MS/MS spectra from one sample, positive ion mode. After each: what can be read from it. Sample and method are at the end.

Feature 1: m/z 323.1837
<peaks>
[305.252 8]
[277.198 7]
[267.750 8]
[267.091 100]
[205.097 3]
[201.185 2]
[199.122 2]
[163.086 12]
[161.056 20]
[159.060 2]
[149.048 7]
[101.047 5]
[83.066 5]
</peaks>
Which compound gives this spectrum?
Ion formula probably C18H27O5+. This scan alone may not settle the call. Much of the strong signal is not assigned to this ion. RT = 1169 s

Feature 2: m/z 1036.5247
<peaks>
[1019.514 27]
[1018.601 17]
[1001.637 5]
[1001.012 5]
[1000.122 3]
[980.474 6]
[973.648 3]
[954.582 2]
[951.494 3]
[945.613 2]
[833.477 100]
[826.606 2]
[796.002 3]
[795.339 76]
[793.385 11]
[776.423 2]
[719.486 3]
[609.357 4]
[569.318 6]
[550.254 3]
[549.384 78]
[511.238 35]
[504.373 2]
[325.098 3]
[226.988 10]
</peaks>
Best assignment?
Ion formula probably C49H82NO22+. This scan alone may not settle the call. RT = 1182 s

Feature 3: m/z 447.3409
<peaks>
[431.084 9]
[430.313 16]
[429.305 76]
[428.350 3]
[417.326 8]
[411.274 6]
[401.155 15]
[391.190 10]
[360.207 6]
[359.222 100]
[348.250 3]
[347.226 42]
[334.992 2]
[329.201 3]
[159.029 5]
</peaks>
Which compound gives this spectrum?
Ion formula probably C26H48NaO4+. This scan alone may not settle the call. Much of the strong signal is not assigned to this ion. RT = 1184 s

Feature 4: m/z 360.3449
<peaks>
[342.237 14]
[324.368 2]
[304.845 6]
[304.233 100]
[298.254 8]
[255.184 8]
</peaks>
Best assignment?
The ion is C21H46NO3+. This scan alone may not settle the call. Much of the strong signal is not assigned to this ion. RT = 1188 s

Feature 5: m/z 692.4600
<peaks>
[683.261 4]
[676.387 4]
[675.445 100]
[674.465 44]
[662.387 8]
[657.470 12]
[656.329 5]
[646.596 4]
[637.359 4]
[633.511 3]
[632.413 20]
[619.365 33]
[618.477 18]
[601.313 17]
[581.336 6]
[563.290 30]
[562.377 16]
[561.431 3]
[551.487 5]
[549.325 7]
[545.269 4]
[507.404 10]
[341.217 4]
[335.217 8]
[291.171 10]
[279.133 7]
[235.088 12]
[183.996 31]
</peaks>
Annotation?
Ion formula probably C41H62N3O6+. This scan alone may not settle the call. Much of the strong signal is not assigned to this ion. RT = 1190 s

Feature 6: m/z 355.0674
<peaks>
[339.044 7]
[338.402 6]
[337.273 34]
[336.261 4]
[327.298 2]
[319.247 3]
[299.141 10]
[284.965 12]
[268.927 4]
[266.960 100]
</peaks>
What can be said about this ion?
Reads as inorganic or metal-containing ion. This scan alone may not settle the call. RT = 1191 s

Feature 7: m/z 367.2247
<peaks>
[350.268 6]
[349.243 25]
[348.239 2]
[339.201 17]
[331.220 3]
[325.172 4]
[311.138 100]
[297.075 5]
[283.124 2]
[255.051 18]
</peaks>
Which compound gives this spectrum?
Ion formula probably C24H31O3+. Another ion of the same compound would help confirm this. Much of the strong signal is not assigned to this ion. RT = 1200 s

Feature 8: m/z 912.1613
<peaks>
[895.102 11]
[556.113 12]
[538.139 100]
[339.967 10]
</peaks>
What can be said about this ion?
Tentatively 3-Hydroxy-3-methylglutaryl-CoA, CC(O)(CC(=O)O)CC(=O)SCCNC(=O)CCNC(=O)C(O)C(C)(C)COP(=O)(O)OP(=O)(O)OCC1OC(n2cnc3c(N)ncnc32)C(O)C1OP(=O)(O)O (C27H44N7O20P3S, [M+H]+). This scan alone may not settle the call. RT = 1201 s.
Candidates for C27H44N7O20P3S [M+H]+, with the chance of each: 3-Hydroxy-3-methylglutaryl-CoA, CC(O)(CC(=O)O)CC(=O)SCCNC(=O)CCNC(=O)C(O)C(C)(C)COP(=O)(O)OP(=O)(O)OCC1OC(n2cnc3c(N)ncnc32)C(O)C1OP(=O)(O)O (53%) | 3-Hydroxyadipyl-CoA, CC(C)(COP(=O)(O)OP(=O)(O)OCC1OC(n2cnc3c(N)ncnc32)C(O)C1OP(=O)(O)O)C(O)C(=O)NCCC(=O)NCCSC(=O)CC(O)CCC(=O)O (6%) | other (41%)

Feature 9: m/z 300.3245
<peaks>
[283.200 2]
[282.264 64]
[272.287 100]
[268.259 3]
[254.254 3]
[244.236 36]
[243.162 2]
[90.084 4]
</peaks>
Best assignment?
The ion is C19H42NO+. This scan alone may not settle the call. RT = 1204 s

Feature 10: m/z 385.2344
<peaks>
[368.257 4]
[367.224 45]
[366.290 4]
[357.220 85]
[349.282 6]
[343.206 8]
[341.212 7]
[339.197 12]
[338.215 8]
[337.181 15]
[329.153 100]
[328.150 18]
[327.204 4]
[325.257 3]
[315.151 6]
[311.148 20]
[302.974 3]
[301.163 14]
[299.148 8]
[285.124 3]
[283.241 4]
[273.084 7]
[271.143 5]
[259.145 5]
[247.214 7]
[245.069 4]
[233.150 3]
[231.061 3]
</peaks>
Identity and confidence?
Ion formula probably C24H33O4+. This scan alone may not settle the call. Much of the strong signal is not assigned to this ion. RT = 1208 s

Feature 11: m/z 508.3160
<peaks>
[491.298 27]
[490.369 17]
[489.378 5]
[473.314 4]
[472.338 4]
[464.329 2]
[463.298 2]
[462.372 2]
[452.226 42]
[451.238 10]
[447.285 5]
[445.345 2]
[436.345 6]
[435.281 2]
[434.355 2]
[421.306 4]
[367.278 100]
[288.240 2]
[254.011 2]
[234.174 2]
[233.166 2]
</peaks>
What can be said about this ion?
Ion formula probably C28H47NO5P+. Another ion of the same compound would help confirm this. RT = 1213 s

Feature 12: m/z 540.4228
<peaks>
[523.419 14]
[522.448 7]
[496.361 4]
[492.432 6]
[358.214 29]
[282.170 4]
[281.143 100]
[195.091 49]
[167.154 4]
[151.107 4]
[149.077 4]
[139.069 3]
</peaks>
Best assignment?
Ion formula probably C31H58NO6+. This scan alone may not settle the call. RT = 1217 s

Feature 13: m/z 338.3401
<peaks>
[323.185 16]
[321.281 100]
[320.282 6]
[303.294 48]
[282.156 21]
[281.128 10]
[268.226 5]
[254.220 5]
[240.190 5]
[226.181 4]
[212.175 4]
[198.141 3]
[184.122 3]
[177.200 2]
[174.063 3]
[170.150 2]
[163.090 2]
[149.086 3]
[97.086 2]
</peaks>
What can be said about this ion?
Ion formula probably C22H44NO+. This scan alone may not settle the call. Much of the strong signal is not assigned to this ion. RT = 1220 s

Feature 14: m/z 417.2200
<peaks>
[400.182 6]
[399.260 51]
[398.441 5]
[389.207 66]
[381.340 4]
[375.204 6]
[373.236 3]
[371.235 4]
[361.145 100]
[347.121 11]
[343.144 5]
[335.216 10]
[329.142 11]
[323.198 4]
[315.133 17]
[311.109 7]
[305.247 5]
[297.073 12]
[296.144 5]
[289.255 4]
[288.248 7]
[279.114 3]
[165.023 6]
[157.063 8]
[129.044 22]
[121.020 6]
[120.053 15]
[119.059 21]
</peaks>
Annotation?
Fragments with one fitting formula: 129.044 C8H5N2+, 119.059 C7H7N2+. Formula: undetermined. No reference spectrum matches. RT = 1221 s

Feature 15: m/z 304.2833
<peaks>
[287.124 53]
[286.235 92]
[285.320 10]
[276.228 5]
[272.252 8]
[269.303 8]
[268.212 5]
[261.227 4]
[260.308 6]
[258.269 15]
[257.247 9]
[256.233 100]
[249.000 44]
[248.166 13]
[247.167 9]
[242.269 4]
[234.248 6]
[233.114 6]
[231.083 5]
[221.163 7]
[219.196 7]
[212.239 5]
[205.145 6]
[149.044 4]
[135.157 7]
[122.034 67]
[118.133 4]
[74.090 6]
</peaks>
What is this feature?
Ion formula probably C17H38NO3+. This scan alone may not settle the call. Much of the strong signal is not assigned to this ion. RT = 1223 s

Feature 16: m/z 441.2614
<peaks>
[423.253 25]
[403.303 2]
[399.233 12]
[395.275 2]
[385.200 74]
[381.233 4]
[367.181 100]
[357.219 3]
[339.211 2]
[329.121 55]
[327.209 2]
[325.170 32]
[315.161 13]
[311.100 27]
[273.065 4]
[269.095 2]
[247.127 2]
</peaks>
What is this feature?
The ion is C27H37O5+. This scan alone may not settle the call. Much of the strong signal is not assigned to this ion. RT = 1225 s

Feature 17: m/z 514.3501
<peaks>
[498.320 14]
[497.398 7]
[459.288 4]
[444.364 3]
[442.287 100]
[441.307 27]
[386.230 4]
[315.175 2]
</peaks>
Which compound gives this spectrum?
Ion formula probably C31H48NO5+. This scan alone may not settle the call. RT = 1227 s

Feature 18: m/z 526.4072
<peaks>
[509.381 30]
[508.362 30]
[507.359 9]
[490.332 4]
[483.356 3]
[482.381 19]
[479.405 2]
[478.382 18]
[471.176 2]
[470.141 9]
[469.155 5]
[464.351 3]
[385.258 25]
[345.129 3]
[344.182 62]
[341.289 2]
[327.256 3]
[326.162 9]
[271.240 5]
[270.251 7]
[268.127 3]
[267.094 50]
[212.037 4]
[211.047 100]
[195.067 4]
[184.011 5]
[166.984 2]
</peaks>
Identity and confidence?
Ion formula probably C30H56NO6+. This scan alone may not settle the call. RT = 1232 s

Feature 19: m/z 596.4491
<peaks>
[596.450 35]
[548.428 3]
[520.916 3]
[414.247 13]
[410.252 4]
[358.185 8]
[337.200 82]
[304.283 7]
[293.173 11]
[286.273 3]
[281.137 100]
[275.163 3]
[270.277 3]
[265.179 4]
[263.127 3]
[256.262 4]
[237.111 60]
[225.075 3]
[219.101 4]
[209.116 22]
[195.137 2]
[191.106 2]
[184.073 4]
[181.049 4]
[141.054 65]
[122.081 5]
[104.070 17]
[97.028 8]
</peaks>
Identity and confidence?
Fragments with one fitting formula: 141.054 C7H9O3+, 104.070 C4H10NO2+, 97.028 C5H5O2+. Formula: undetermined. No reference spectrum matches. RT = 1233 s

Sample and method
Species: Homo sapiens
MS platform: LTQ Orbitrap Velos
Preparation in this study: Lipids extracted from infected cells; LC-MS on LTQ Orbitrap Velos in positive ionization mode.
Strain: 2B4
Treatment: icSARS-CoV infection
Method: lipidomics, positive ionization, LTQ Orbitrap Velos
Time: 12 h post-infection
Material: cells
Dose: MOI 5
Project: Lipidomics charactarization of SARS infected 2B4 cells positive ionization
Tags: proteomics
